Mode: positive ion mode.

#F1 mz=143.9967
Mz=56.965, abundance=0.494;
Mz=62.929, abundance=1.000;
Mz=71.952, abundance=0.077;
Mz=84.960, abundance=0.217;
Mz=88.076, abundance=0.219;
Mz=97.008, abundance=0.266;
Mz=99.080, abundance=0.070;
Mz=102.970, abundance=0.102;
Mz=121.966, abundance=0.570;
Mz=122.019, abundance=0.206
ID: Likely inorganic or metal-containing ion. (p = 0.80). Elutes at 637 s.

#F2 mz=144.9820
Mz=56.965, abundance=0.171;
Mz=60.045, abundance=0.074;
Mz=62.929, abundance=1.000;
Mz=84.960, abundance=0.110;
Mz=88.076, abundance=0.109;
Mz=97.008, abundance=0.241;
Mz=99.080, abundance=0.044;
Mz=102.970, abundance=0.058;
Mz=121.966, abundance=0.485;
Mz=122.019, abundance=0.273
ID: Likely inorganic or metal-containing ion. A better scan would help confirm this. (p = 0.78). Elutes at 637 s.

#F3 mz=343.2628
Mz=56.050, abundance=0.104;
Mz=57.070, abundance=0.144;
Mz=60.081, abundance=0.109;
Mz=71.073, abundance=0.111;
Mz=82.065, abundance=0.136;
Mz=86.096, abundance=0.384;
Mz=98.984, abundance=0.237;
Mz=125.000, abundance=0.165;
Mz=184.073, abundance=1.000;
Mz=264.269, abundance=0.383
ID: Small ions: 86.096 C5H12N+, 82.065 C5H8N+, 60.081 C3H10N+, 57.070 C4H9+, 56.050 C3H6N+. No formula scored well. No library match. Elutes at 636 s.

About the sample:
Source: Homo sapiens
Mass spectrometer: Q Exactive
Run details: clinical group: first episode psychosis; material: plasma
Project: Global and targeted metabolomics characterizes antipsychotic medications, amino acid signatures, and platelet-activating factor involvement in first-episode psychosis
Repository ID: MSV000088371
